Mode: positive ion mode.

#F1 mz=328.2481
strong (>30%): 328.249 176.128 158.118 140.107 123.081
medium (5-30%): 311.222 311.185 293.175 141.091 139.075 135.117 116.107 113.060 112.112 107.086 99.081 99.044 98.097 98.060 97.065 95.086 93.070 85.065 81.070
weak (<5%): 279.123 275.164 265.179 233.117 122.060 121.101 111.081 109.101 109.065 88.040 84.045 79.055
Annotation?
Tentatively CC(C)CC1NC(=O)CCCCCCCC(C)OC(=O)CC1O or a related isomer (C18H33NO4, [M+H]+). It comes off at 7.9 min.
Annotated peaks: 328.249: precursor; 311.222: C18H31O4+; 176.128: C8H18NO3+; 158.118: C8H16NO2+; 141.091: C8H13O2+; 140.107: C8H14NO+; 139.075: C8H11O2+; 135.117: C10H15+; 122.060: C7H8NO+; 116.107: C6H14NO+; 113.060: C6H9O2+; 112.112: C7H14N+; 111.081: C7H11O+; 109.101: C8H13+; 107.086: C8H11+; 99.081: C6H11O+; 99.044: C5H7O2+; 98.097: C6H12N+; 98.060: C5H8NO+; 97.065: C6H9O+; 95.086: C7H11+; 93.070: C7H9+; 85.065: C5H9O+; 84.045: C4H6NO+; 81.070: C6H9+; 79.055: C6H7+

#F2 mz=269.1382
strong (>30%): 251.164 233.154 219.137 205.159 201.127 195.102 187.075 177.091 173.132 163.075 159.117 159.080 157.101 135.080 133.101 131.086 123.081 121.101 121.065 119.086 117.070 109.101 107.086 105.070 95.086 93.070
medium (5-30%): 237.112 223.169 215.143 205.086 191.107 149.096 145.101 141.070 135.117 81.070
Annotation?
Best ion formula, uncertain: C14H21O5+. It comes off at 7.9 min.
Annotated peaks: 237.112: C13H17O4+; 205.086: C12H13O3+; 195.102: C11H15O3+; 191.107: C12H15O2+; 187.075: C12H11O2+; 177.091: C11H13O2+; 173.132: C13H17+; 163.075: C10H11O2+; 159.117: C12H15+; 159.080: C11H11O+; 157.101: C12H13+; 149.096: C10H13O+; 141.070: C11H9+; 135.117: C10H15+; 135.080: C9H11O+; 131.086: C10H11+; 121.065: C8H9O+; 119.086: C9H11+; 117.070: C9H9+; 109.101: C8H13+; 107.086: C8H11+; 105.070: C8H9+; 95.086: C7H11+; 93.070: C7H9+; 81.070: C6H9+

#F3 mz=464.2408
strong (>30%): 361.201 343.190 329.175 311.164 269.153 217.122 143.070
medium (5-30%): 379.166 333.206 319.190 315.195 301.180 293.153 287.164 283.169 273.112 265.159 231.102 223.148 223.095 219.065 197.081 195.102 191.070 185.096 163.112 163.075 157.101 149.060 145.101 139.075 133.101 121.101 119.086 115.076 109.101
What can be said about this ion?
Low-mass fragments fit 163.112 C11H15O+, 157.101 C12H13+, 143.070 C7H11O3+, 119.086 C9H11+, 115.076 C6H11O2+, 109.101 C8H13+. No formula scored well. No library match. It comes off at 8.1 min.

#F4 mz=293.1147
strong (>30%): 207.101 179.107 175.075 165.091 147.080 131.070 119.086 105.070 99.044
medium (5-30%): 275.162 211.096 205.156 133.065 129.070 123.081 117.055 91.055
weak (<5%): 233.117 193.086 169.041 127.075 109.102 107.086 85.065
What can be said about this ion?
Best ion formula, uncertain: C14H22KO4+. Another ion of the same compound would help confirm this. It comes off at 7.6 min.
Annotated peaks: 211.096: C11H15O4+; 207.101: C12H15O3+; 193.086: C11H13O3+; 179.107: C11H15O2+; 175.075: C11H11O2+; 165.091: C10H13O2+; 147.080: C10H11O+; 133.065: C9H9O+; 131.070: C6H11O3+; 129.070: C10H9+; 119.086: C9H11+; 117.055: C5H9O3+; 105.070: C8H9+; 99.044: C5H7O2+; 91.055: C7H7+; 85.065: C5H9O+

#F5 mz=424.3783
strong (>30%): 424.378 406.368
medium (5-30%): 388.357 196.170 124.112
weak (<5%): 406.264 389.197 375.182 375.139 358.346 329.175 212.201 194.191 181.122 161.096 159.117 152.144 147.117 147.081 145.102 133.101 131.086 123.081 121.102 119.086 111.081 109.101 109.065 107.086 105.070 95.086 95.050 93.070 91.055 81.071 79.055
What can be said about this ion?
Probably Cer 26:2;O2, C26H49NO3, as [M+H]+. It comes off at 8.0 min.
Annotated peaks: 424.378: precursor; 406.368: C26H48NO2+; 388.357: C26H46NO+; 212.201: C13H26NO+; 196.170: C12H22NO+; 194.191: C13H24N+; 159.117: C12H15+; 152.144: C10H18N+; 131.086: C10H11+; 124.112: C8H14N+; 119.086: C9H11+; 109.101: C8H13+; 109.065: C7H9O+; 107.086: C8H11+; 105.070: C8H9+; 95.086: C7H11+; 95.050: C6H7O+; 93.070: C7H9+; 91.055: C7H7+; 81.071: C6H9+; 79.055: C6H7+

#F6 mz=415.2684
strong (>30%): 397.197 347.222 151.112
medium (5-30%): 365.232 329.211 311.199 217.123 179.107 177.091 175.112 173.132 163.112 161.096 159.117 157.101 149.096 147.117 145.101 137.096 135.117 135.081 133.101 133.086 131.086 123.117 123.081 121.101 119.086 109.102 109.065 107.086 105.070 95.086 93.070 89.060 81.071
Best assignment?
Likely formula C22H38O7 ([M+H]+, ion C22H39O7+). It comes off at 8.2 min.
Annotated peaks: 347.222: C21H31O4+; 329.211: C21H29O3+; 217.123: C14H17O2+; 179.107: C11H15O2+; 177.091: C11H13O2+; 175.112: C12H15O+; 173.132: C13H17+; 163.112: C11H15O+; 161.096: C11H13O+; 159.117: C12H15+; 157.101: C12H13+; 151.112: C10H15O+; 149.096: C10H13O+; 147.117: C11H15+; 137.096: C9H13O+; 135.117: C10H15+; 135.081: C9H11O+; 131.086: C10H11+; 123.117: C9H15+; 119.086: C9H11+; 109.102: C8H13+; 109.065: C7H9O+; 107.086: C8H11+; 105.070: C8H9+; 95.086: C7H11+; 93.070: C7H9+; 89.060: C4H9O2+; 81.071: C6H9+

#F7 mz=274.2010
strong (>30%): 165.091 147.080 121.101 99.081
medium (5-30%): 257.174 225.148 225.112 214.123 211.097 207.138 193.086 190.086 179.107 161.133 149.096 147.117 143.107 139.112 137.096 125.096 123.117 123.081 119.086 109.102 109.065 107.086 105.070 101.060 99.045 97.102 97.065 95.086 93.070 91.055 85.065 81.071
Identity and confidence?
Likely formula C14H24O4 ([M+NH4]+, ion C14H28NO4+). It comes off at 7.8 min.
Annotated peaks: 257.174: C14H25O4+; 207.138: C13H19O2+; 179.107: C11H15O2+; 161.133: C12H17+; 149.096: C10H13O+; 147.117: C11H15+; 147.080: C10H11O+; 143.107: C8H15O2+; 139.112: C9H15O+; 137.096: C9H13O+; 125.096: C8H13O+; 123.117: C9H15+; 119.086: C9H11+; 109.102: C8H13+; 109.065: C7H9O+; 107.086: C8H11+; 105.070: C8H9+; 101.060: C5H9O2+; 99.081: C6H11O+; 99.045: C5H7O2+; 97.102: C7H13+; 97.065: C6H9O+; 95.086: C7H11+; 93.070: C7H9+; 91.055: C7H7+; 85.065: C5H9O+; 81.071: C6H9+

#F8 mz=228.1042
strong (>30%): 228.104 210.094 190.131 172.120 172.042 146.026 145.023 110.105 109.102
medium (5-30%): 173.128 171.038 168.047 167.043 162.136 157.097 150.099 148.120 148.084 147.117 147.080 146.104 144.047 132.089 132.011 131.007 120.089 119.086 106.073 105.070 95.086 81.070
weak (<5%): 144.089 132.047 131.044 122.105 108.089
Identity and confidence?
Losses from the precursor: H2O to 210.094, C4H8 to 172.042. Low-mass fragments fit 147.117 C11H15+, 119.086 C9H11+, 109.102 C8H13+, 105.070 C8H9+, 95.086 C7H11+, 81.070 C6H9+. No formula scored well. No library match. It comes off at 8.1 min.

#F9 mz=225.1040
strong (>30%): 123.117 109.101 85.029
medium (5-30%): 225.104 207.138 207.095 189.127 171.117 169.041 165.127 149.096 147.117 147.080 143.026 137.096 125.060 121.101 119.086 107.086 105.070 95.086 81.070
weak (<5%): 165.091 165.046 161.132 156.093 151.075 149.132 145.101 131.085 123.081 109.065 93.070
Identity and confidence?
Best ion formula, uncertain: C13H18ClO+. The call may need more than this one scan. It comes off at 7.4 min.
Annotated peaks: 225.104: precursor; 207.095: C13H16Cl+; 189.127: C13H17O+; 171.117: C13H15+; 169.041: C9H10ClO+; 165.127: C11H17O+; 165.046: C10H10Cl+; 161.132: C12H17+; 149.096: C10H13O+; 147.117: C11H15+; 147.080: C10H11O+; 143.026: C7H8ClO+; 137.096: C9H13O+; 123.117: C9H15+; 119.086: C9H11+; 109.101: C8H13+; 107.086: C8H11+; 105.070: C8H9+; 95.086: C7H11+; 81.070: C6H9+

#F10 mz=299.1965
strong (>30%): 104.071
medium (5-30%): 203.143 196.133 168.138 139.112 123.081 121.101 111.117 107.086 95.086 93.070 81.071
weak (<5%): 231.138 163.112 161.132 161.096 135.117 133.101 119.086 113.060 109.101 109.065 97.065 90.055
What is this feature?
Candidate ion formulas, none certain: C15H27N2O4+, score 0.70. The first would be C15H26N2O4 as [M+H]+. If C15H27N2O4+: fragments: 203.143 C14H19O+, 196.133 C11H18NO2+, 168.138 C10H18NO+, 139.112 C9H15O+, 135.117 C10H15+, 111.117 C8H15+, 109.065 C7H9O+, 107.086 C8H11+, 104.071 C4H10NO2+, 95.086 C7H11+, 93.070 C7H9+, 81.071 C6H9+. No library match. It comes off at 7.7 min.

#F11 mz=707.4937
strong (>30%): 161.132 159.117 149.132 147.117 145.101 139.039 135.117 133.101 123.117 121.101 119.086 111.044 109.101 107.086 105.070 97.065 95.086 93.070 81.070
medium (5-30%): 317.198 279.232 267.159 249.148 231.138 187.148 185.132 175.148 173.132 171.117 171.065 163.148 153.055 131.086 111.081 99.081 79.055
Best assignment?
Low-mass fragments fit 173.132 C13H17+, 171.117 C13H15+, 171.065 C8H11O4+, 163.148 C12H19+, 161.132 C12H17+, 159.117 C12H15+, 153.055 C8H9O3+, 149.132 C11H17+, 147.117 C11H15+, 139.039 C7H7O3+, 135.117 C10H15+, 131.086 C10H11+, 123.117 C9H15+, 119.086 C9H11+, 111.081 C7H11O+, 111.044 C6H7O2+, 109.101 C8H13+, 107.086 C8H11+, 105.070 C8H9+, 99.081 C6H11O+, 97.065 C6H9O+, 95.086 C7H11+, 93.070 C7H9+, 81.070 C6H9+, 79.055 C6H7+. No formula scored well. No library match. It comes off at 7.4 min.

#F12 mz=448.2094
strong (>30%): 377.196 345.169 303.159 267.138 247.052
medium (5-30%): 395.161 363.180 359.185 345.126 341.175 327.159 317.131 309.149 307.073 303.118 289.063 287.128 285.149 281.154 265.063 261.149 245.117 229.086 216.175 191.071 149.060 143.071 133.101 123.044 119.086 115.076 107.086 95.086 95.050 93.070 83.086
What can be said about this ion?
Low-mass fragments fit 143.071 C7H11O3+, 123.044 C7H7O2+, 119.086 C9H11+, 115.076 C6H11O2+, 107.086 C8H11+, 95.086 C7H11+, 95.050 C6H7O+, 93.070 C7H9+, 83.086 C6H11+. No formula scored well. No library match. It comes off at 7.8 min.

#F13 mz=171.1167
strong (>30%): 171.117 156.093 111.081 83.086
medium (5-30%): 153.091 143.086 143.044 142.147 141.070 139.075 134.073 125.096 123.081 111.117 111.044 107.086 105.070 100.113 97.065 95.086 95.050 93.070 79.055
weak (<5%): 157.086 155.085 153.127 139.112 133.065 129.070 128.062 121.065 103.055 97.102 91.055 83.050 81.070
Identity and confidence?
Best ion formula, uncertain: C13H15+. It comes off at 8.1 min.
Annotated peaks: 171.117: precursor; 156.093: C12H12+•; 155.085: C12H11+; 143.086: C11H11+; 141.070: C11H9+; 129.070: C10H9+; 107.086: C8H11+; 105.070: C8H9+; 95.086: C7H11+; 93.070: C7H9+; 91.055: C7H7+; 83.086: C6H11+; 81.070: C6H9+; 79.055: C6H7+

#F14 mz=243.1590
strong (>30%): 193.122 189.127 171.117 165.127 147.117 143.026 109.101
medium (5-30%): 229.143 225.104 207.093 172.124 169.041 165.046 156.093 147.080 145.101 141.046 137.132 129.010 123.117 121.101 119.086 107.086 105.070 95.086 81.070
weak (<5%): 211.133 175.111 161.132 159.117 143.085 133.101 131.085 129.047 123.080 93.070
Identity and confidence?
Likely formula C13H22O4 ([M+H]+, ion C13H23O4+). It comes off at 8.2 min.
Annotated peaks: 229.143: C12H21O4+; 193.122: C12H17O2+; 189.127: C13H17O+; 175.111: C12H15O+; 171.117: C13H15+; 165.127: C11H17O+; 159.117: C12H15+; 156.093: C12H12+•; 147.117: C11H15+; 147.080: C10H11O+; 143.085: C11H11+; 137.132: C10H17+; 131.085: C10H11+; 123.117: C9H15+; 119.086: C9H11+; 109.101: C8H13+; 107.086: C8H11+; 105.070: C8H9+; 95.086: C7H11+; 81.070: C6H9+

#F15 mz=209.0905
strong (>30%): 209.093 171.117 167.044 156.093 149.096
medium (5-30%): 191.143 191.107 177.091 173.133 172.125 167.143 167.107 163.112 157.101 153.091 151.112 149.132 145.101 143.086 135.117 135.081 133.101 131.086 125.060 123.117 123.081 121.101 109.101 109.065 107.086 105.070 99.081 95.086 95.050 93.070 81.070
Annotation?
Losses from the precursor: C3H6 to 167.044. Low-mass fragments fit 143.086 C11H11+, 135.081 C9H11O+, 131.086 C10H11+, 125.060 C7H9O2+, 109.101 C8H13+, 109.065 C7H9O+, 107.086 C8H11+, 105.070 C8H9+, 99.081 C6H11O+, 95.050 C6H7O+, 81.070 C6H9+. No formula scored well. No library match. It comes off at 8.2 min.

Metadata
Source given for the study: environmental samples
Mass spectrometer: Q Exactive
This injection: method: positive mode; extract: PPL solid-phase extraction; material: seawater dissolved organic matter
Data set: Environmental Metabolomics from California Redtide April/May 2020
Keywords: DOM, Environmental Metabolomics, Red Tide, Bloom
